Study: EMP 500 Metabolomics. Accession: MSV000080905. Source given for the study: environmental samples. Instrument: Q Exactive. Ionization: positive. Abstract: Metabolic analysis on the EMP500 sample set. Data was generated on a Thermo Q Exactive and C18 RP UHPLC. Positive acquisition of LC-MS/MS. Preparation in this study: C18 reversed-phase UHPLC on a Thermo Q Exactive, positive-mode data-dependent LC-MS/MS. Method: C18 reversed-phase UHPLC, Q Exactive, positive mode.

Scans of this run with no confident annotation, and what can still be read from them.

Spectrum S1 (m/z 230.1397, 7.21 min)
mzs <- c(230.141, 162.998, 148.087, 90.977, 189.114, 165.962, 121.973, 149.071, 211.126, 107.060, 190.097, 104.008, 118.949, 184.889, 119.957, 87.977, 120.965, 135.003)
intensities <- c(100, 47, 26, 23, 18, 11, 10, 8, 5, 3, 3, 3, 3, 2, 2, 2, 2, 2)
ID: Best ion formula, uncertain: C12H16N5+. This scan alone may not settle the call.

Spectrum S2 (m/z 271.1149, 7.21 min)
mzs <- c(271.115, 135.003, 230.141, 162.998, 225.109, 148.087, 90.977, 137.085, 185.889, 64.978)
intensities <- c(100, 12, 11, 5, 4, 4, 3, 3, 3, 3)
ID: Likely inorganic or metal-containing ion. This scan alone may not settle the call.

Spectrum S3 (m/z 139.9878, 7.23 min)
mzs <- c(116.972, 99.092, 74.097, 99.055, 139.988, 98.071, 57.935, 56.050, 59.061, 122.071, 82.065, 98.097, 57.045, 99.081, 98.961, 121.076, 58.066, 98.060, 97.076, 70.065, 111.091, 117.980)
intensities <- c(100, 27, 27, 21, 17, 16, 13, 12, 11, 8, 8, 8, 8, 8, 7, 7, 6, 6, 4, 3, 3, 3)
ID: Likely nickel adduct ion: NiC4H6N2+.

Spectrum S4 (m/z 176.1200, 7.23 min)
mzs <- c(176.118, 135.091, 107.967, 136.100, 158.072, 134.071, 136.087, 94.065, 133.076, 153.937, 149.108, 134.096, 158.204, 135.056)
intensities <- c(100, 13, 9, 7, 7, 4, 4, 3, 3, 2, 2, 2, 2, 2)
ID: Fragment formulas: 135.091 C8H11N2+, 134.071 C7H8N3+. Best ion formula, uncertain: C10H14N3+.

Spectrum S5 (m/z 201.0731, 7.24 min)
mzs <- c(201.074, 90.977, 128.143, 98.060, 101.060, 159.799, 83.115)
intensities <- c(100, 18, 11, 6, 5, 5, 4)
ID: Best ion formula, uncertain: C8H10N4NaO+. Another ion of the same compound would help confirm this.

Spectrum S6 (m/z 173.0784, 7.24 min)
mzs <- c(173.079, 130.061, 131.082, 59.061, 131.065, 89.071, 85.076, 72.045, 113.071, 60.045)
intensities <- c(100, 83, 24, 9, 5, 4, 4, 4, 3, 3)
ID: Low-mass fragments fit 131.082 C5H11N2O2+.

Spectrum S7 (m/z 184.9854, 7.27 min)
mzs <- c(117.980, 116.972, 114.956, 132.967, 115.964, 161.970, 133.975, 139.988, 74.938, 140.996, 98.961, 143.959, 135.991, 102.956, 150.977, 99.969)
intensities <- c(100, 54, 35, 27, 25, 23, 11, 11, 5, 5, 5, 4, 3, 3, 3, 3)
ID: Likely inorganic or metal-containing ion.

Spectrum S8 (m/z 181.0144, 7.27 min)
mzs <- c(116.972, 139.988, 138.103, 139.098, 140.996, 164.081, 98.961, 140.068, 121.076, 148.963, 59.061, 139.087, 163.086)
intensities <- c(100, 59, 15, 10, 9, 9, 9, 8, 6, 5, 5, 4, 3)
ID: Likely nickel adduct ion: NiC6H9N3+.

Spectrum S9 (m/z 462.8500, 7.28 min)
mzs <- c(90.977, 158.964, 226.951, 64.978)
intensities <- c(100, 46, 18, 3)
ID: Likely salt cluster ion: C4H8O10Cl2Na6K+.

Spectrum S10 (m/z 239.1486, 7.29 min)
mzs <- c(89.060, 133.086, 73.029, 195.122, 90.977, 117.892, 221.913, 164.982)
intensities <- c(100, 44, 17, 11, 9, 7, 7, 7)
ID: Fragment formulas: 195.122 C8H19O5+, 133.086 C6H13O3+, 89.060 C4H9O2+, 73.029 C3H5O2+. Likely pentaethylene glycol, OCCOCCOCCOCCOCCO (C10H22O6, [M+H]+).
Candidates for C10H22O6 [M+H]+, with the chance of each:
  pentaethylene glycol, OCCOCCOCCOCCOCCO: 0.85
  other: 0.15

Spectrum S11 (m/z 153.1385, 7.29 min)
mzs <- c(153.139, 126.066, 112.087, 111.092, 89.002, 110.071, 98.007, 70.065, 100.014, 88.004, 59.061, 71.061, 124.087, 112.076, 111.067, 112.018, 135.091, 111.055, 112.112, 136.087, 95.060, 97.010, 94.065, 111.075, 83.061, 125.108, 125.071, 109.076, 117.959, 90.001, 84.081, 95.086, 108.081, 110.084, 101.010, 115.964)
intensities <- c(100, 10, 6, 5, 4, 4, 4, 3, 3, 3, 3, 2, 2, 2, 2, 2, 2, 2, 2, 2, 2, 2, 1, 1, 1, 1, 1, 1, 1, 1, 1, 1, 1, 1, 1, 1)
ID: Mass differences fit C3H6 to 111.092, C3H9N to 94.065. Best ion formula, uncertain: C9H17N2+.

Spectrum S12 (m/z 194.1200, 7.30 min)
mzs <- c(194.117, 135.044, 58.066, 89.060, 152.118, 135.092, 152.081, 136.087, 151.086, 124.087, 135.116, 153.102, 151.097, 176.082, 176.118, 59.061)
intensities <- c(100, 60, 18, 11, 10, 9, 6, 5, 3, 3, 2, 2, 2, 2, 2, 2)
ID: Main product ions: 135.044 C8H7O2+, 58.066 C3H8N+. C11H16NO2+; most likely C11H15NO2 as [M+H]+. No structure assigned.

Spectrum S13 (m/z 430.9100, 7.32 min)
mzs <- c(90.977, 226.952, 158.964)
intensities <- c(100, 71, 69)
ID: Likely inorganic or metal-containing ion.

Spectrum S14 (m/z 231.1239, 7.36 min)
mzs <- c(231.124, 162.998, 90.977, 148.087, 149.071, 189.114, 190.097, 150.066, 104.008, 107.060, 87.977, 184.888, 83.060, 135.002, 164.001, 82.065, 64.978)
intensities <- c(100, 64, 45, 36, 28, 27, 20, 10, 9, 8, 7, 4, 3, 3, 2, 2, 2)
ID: Mass differences fit C2H2O to 189.114. Composition C12H15N4O+; not identified further. This scan alone may not settle the call.

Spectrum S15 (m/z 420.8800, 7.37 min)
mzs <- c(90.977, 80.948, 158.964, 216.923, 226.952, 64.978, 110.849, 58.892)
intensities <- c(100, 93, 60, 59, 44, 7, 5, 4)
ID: Likely inorganic or metal-containing ion.

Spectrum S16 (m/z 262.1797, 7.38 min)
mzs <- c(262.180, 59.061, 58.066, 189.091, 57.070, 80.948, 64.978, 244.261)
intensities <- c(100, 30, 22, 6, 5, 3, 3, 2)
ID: Best ion formula, uncertain: C16H24NO2+. This scan alone may not settle the call.
Candidates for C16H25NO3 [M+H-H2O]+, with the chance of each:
  Axomadol, COc1cccc(C2(O)CC(O)CCC2CN(C)C)c1: 0.30
  other: 0.70
